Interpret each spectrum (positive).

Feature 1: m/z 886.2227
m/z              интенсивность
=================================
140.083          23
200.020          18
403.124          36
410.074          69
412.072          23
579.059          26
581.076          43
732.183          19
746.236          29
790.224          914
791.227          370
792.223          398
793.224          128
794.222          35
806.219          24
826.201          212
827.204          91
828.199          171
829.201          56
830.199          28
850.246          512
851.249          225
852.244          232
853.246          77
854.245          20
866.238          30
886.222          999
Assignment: Neutral losses: HCl to 850.246, C2H4O2 to 826.201. Retention 128 s.

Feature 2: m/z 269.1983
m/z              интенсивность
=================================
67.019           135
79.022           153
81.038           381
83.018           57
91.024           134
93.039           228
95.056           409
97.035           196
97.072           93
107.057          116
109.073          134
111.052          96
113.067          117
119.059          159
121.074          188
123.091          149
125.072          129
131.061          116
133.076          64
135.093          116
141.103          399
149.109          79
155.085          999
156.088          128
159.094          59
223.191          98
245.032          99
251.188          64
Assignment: Small ions: 133.076 C8H9N2+, 123.091 C7H11N2+. Retention 108 s.

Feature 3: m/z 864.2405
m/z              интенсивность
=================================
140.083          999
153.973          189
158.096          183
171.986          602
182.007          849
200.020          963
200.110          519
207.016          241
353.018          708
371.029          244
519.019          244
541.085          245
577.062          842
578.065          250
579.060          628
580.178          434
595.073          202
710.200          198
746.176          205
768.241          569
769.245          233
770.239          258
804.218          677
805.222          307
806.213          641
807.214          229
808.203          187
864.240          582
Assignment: Neutral losses: C2H4O2 to 804.218. Retention 127 s.

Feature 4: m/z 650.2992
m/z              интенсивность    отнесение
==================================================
332.095          5
334.128          6
390.139          12
404.119          5
435.200          7
523.200          6
544.220          11               C24H35N5NaO6S+
594.271          8                C29H41N5NaO5S+
650.298          999              precursor
Assignment: Ion formula probably C32H45N5NaO6S+. A better scan would help confirm this. Confidence 0.72. Retention 122 s.
Ranked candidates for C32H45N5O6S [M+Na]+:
- Ulongamide A, CCCC1NC(=O)c2csc(n2)C(C)NC(=O)C(C(C)C)N(C)C(=O)C(Cc2ccccc2)N(C)C(=O)C(C)OC(=O)C1C: 0.25
- guineamide B, CC1NC(=O)C(Cc2ccccc2)N(C)C(=O)C(C(C)C)N(C)C(=O)C(C(C)C)OC(=O)C(C)C(C)NC(=O)c2csc1n2: 0.05
- none of these: 0.70

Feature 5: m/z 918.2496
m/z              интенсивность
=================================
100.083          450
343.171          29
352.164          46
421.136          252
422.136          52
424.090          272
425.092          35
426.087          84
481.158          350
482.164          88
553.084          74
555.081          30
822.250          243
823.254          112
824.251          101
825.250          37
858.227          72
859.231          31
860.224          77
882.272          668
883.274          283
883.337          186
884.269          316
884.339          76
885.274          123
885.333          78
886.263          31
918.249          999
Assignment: Neutral losses: HCl to 882.272, C2H4O2 to 858.227. Retention 114 s.

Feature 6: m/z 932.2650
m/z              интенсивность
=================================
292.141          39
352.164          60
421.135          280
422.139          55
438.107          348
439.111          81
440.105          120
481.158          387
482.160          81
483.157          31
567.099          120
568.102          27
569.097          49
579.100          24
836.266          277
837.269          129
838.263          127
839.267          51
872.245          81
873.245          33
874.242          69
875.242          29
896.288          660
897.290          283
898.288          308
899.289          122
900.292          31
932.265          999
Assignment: Neutral losses: HCl to 896.288, C2H4O2 to 872.245. Retention 146 s.

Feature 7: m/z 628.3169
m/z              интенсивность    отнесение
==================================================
86.065           24
111.053          41
134.072          46               C7H8N3+
172.091          26
183.082          23
206.100          57               C12H16NS+
209.057          51
216.085          999              C7H12N4O4+•
217.088          149
226.085          104              C6H16N3O4S+
234.097          90               C9H16NO6+
244.119          157
245.122          28
282.115          51               C14H20NO3S+
300.127          25
339.176          35
347.188          20
413.216          75               C25H33O3S+
515.229          29
Assignment: Ion formula probably C32H46N5O6S+. This ion alone may not settle the call. Confidence 0.53. Retention 121 s.

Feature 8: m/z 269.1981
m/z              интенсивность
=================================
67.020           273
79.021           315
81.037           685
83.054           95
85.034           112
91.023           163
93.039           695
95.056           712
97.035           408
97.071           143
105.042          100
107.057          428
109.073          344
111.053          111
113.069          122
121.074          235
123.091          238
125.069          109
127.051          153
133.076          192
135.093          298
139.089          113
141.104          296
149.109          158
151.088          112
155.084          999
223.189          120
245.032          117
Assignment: Small ions: 133.076 C8H9N2+, 127.051 C5H7N2O2+. Retention 106 s.

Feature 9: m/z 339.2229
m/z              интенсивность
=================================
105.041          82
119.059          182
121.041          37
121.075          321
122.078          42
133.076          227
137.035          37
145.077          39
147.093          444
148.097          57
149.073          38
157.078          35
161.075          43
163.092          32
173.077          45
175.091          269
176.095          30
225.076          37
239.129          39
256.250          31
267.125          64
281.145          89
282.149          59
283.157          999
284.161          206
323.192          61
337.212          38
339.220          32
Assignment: Small ions: 133.076 C8H9N2+, 121.075 C7H9N2+. Retention 114 s.

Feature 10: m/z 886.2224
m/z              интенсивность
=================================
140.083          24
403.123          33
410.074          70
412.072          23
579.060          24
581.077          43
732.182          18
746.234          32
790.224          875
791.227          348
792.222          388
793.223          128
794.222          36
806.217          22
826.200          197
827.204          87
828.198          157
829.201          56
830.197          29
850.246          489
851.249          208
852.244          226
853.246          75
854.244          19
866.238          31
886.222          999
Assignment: Neutral losses: HCl to 850.246, C2H4O2 to 826.200. Retention 129 s.

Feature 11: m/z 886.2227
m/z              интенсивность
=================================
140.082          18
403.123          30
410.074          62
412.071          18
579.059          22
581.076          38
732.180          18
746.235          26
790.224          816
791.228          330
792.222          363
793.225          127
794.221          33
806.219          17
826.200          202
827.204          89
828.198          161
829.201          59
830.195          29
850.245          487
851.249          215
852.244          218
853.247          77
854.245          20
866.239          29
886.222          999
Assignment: Neutral losses: HCl to 850.245, C2H4O2 to 826.200. Retention 125 s.

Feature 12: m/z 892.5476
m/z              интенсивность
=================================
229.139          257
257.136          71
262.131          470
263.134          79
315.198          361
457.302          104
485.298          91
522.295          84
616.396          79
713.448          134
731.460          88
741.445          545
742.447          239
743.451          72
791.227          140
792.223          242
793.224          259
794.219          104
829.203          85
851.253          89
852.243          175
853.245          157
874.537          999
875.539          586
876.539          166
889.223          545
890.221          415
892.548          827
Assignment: Neutral losses: H2O to 874.537. Retention 143 s.

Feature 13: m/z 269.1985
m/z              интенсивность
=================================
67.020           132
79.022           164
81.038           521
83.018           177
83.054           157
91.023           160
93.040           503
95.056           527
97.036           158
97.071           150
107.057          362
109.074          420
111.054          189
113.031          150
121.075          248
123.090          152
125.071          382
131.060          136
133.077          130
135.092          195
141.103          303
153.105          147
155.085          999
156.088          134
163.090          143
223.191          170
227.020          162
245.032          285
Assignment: Small ions: 141.103 C7H13N2O+, 135.092 C8H11N2+, 125.071 C6H9N2O+, 121.075 C7H9N2+. Retention 111 s.

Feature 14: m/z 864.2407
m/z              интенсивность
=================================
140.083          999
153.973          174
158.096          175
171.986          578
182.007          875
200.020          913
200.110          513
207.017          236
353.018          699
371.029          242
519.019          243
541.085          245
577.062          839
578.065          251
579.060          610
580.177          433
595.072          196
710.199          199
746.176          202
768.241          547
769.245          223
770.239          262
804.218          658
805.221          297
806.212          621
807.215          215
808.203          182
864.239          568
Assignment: Neutral losses: C2H4O2 to 804.218. Retention 128 s.

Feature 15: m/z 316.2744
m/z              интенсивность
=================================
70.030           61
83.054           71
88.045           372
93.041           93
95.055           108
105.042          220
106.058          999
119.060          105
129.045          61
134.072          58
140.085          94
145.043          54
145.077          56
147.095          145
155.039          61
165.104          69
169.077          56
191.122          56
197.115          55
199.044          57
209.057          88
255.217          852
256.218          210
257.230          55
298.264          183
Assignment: Neutral losses: H2O to 298.264. Small ions: 145.077 C9H9N2+. Retention 140 s.

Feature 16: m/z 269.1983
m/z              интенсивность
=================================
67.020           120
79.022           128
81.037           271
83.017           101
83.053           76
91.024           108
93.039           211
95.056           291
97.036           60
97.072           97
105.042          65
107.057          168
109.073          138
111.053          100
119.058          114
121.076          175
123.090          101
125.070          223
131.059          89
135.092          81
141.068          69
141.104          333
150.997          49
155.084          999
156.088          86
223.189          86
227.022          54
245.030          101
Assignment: Small ions: 135.092 C8H11N2+, 121.076 C7H9N2+. Retention 109 s.

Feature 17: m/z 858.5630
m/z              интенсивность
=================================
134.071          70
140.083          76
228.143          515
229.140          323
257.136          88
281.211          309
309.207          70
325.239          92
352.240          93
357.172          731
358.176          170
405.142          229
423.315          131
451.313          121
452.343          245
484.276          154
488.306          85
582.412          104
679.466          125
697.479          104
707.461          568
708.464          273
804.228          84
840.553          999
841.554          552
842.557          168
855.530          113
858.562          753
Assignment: Neutral losses: H2O to 840.553. Small ions: 134.071 C7H8N3+. Retention 141 s.

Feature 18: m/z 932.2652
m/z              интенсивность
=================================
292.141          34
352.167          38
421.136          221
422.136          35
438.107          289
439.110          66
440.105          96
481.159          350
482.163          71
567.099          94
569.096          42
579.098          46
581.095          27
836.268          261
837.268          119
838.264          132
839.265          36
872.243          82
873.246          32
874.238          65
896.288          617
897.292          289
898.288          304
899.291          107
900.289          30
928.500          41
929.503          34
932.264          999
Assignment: Neutral losses: HCl to 896.288, C2H4O2 to 872.243. Retention 144 s.

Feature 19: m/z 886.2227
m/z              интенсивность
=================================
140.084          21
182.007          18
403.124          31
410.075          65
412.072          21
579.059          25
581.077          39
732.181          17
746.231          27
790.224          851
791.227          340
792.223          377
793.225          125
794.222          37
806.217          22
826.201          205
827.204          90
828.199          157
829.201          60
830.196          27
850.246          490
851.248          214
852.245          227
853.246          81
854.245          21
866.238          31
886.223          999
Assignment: Neutral losses: HCl to 850.246, C2H4O2 to 826.201. Retention 126 s.

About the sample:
Sample origin: Lyngbya sp.
Mass spectrometer: impact HD
Study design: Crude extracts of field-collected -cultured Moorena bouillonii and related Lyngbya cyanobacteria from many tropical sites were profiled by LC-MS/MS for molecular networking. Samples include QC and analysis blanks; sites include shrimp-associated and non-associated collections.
Material: cyanobacterial biomass
Extract: dichloromethane-methanol (2:1)
Setting: Puerto Rico
Study: Moorena bouillonii extracts
Tags: Cyanobacterium, Moorena bouillonii
